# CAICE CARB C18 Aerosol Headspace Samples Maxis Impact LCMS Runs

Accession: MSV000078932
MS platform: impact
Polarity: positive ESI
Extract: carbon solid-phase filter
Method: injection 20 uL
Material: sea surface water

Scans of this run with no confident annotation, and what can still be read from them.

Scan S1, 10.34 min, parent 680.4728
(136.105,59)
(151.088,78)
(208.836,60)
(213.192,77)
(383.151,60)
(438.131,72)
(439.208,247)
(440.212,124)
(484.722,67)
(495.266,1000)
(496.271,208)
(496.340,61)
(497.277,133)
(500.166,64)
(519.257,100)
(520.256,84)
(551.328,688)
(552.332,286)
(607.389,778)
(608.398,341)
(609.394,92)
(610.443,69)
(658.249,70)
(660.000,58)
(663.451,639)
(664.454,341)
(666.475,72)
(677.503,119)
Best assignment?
Neutral losses: NH3 to 663.451. Assigned ions: 664.454 C41H63NO4P+, 663.451 C42H64O4P+, 607.389 C38H56O4P+, 551.328 C34H48O4P+, 495.266 C30H40O4P+, 439.208 C26H32O4P+. Tentative composition C42H67NO4P+. Estimated probability 0.86.

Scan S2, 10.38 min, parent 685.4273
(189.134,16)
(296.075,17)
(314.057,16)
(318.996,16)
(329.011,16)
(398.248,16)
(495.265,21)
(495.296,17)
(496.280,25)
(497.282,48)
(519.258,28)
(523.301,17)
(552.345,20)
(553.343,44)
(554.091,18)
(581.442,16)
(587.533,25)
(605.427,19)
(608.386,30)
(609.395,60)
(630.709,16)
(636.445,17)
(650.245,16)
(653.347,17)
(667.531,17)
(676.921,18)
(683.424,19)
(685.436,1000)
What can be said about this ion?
Tentative composition C42H63NaO4P+. Another ion of the same compound would help confirm this.

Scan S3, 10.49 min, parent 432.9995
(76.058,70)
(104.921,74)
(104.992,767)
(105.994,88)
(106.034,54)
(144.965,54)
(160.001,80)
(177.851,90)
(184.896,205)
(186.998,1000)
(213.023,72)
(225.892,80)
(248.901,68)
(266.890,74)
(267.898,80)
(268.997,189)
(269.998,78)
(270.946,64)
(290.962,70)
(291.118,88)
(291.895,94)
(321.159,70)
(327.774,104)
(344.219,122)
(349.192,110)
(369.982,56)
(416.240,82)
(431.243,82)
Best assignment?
Reads as salt cluster ion (C10H15O10Na6+). A better scan would help confirm this. Estimated probability 0.85.

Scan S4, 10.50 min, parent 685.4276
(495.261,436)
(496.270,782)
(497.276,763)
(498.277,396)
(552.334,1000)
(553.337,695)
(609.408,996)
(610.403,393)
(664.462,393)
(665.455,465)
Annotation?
Tentatively Tris(2,4-di-tert-butylphenyl)phosphate, CC(C)(C)c1ccc(OP(=O)(Oc2ccc(C(C)(C)C)cc2C(C)(C)C)Oc2ccc(C(C)(C)C)cc2C(C)(C)C)c(C(C)(C)C)c1 (C42H63O4P, [M+Na]+). Another ion of the same compound would help confirm this. Estimated probability 0.64.

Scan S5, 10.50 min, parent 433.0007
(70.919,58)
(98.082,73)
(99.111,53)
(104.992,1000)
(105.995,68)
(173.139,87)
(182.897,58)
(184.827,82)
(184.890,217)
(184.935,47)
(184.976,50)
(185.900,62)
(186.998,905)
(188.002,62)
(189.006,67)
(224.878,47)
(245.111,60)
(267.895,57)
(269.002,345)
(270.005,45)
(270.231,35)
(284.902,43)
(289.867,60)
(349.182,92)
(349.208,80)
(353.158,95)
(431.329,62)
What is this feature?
Reads as salt cluster ion (C10H15O10Na6+). Estimated probability 0.87.

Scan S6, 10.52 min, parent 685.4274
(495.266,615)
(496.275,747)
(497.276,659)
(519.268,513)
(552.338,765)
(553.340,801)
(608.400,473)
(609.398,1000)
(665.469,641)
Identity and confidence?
Tentatively Tris(2,4-di-tert-butylphenyl)phosphate, CC(C)(C)c1ccc(OP(=O)(Oc2ccc(C(C)(C)C)cc2C(C)(C)C)Oc2ccc(C(C)(C)C)cc2C(C)(C)C)c(C(C)(C)C)c1 (C42H63O4P, [M+Na]+). Another ion of the same compound would help confirm this. Estimated probability 0.66.

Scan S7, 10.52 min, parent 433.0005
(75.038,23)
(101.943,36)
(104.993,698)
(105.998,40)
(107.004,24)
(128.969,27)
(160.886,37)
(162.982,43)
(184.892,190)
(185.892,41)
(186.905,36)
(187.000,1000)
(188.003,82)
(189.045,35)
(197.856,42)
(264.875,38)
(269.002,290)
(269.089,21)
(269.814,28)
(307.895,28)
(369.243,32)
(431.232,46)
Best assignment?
Reads as salt cluster ion (C10H15O10Na6+). A better scan would help confirm this. Estimated probability 0.85.

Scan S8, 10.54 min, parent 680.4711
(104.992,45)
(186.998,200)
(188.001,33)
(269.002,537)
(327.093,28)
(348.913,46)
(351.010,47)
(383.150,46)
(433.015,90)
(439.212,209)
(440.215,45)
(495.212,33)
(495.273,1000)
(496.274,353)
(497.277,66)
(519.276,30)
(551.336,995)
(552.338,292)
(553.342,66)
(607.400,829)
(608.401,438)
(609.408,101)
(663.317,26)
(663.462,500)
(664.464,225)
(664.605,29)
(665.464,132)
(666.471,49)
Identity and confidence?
Tentative composition C42H67NO4P+. A better scan would help confirm this. Some main peaks are unassigned, so the spectrum may be mixed.

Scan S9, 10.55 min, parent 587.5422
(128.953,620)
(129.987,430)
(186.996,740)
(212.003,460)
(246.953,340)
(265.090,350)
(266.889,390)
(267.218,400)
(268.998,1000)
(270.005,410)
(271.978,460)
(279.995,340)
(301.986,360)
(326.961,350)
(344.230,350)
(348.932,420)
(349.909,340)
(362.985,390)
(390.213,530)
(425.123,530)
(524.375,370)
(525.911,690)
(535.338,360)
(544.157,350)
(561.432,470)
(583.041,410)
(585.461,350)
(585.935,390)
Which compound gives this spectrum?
Tentative composition C36H72N2NaO2+. Another ion of the same compound would help confirm this.

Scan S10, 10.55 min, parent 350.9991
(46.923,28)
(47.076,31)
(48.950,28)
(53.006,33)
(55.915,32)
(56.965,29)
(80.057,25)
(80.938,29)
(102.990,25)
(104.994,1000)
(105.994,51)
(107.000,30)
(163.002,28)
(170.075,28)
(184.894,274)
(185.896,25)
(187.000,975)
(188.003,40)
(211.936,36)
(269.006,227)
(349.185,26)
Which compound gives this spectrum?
Reads as salt cluster ion (C8H12O8Na5+). A better scan would help confirm this. Estimated probability 0.94.

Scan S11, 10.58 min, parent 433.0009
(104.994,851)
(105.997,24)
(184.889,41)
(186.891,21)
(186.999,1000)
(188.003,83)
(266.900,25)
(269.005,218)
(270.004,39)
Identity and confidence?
Reads as salt cluster ion (C10H15O10Na6+). Estimated probability 0.68.

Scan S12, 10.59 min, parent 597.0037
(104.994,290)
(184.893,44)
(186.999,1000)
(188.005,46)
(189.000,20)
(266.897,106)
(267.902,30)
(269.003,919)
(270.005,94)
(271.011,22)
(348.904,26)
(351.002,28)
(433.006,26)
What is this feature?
Reads as salt cluster ion (C14H21O14Na8+). A better scan would help confirm this. Estimated probability 0.84.

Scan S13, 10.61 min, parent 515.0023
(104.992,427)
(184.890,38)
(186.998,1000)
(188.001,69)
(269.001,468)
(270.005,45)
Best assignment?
Ranked ion formulas (unconfirmed): C18H15N2O12S2+ 0.10. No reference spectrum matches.

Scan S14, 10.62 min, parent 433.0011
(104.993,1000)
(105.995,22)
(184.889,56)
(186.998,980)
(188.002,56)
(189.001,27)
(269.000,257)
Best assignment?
Reads as salt cluster ion (C10H15O10Na6+). A better scan would help confirm this. Estimated probability 0.85.

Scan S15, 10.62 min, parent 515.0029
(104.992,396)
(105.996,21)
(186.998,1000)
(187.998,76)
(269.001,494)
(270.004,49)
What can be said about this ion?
Ranked ion formulas (unconfirmed): C18H15N2O12S2+ 0.10. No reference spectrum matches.

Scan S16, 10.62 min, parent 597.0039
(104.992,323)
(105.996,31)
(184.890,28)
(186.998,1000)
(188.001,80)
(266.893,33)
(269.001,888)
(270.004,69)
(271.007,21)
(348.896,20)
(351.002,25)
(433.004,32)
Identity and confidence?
Reads as salt cluster ion (C14H21O14Na8+). A better scan would help confirm this. Estimated probability 0.81.

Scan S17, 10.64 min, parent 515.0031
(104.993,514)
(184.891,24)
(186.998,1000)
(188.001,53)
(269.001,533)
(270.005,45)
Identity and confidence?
Ranked ion formulas (unconfirmed): C18H15N2O12S2+ 0.22. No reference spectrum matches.

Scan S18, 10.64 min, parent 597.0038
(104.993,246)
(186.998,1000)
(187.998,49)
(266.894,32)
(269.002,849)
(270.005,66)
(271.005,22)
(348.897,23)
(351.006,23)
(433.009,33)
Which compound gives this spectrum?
Reads as salt cluster ion (C14H21O14Na8+). A better scan would help confirm this. Estimated probability 0.82.

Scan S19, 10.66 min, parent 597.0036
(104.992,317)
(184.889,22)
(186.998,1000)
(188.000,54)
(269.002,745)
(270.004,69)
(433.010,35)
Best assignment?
Reads as salt cluster ion (C14H21O14Na8+). A better scan would help confirm this. Estimated probability 0.80.
